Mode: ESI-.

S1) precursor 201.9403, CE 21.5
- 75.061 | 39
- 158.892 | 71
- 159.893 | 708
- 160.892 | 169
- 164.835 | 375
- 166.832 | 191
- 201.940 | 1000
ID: Likely inorganic or metal-containing ion. RT = 29.4 min

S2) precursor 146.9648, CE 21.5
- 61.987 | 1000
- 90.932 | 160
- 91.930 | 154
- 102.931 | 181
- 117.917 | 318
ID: Likely inorganic or metal-containing ion. RT = 29.4 min

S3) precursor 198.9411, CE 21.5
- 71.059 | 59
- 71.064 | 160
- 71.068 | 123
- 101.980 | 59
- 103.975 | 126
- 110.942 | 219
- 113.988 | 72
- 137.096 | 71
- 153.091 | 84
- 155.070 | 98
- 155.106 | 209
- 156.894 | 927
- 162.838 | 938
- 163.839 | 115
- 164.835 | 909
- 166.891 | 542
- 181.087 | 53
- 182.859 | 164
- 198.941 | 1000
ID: Likely inorganic or metal-containing ion. The spectrum may be mixed. RT = 29.4 min

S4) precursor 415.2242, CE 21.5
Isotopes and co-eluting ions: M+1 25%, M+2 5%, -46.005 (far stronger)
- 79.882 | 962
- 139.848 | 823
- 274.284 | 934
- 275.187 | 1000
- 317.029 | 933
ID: Best ion formula, uncertain: C23H31N2O5-. Much of the strong signal is not assigned to this ion. RT = 29.4 min

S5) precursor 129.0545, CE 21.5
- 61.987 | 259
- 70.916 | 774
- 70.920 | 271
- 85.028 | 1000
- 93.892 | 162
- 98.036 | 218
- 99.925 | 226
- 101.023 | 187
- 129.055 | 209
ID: Unknown. The spectrum may be mixed. RT = 29.4 min

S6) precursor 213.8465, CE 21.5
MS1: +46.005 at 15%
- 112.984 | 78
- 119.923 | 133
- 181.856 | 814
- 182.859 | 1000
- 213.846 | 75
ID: Likely inorganic or metal-containing ion. RT = 29.5 min

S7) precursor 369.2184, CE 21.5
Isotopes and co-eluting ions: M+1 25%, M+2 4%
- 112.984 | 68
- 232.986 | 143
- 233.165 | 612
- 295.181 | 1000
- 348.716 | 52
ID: Ranked ion formulas (unconfirmed): C22H29N2O3- 0.86. Top candidate: [M-H]- of C22H30N2O3. Assuming C22H29N2O3-: fragments: 295.181 C19H23N2O-, 233.165 C14H21N2O-. RT = 29.5 min

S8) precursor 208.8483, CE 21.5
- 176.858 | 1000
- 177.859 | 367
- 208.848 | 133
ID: Likely inorganic or metal-containing ion. RT = 29.5 min

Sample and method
Organism or sample type: Solanum lycopersicum
Acquired on: Thermo Q Exactive Plus Orbitrap
Sample metadata: method: C30 reversed phase, negative mode; material: roots; strain: Moneymaker; extract: isopropanol/chloroform/methanol lipid extraction; treatment: control (no waterlogging); chromatography: Reversed phase; Thermo Accucore C30 (150 x 2.1mm,2.6um)
Data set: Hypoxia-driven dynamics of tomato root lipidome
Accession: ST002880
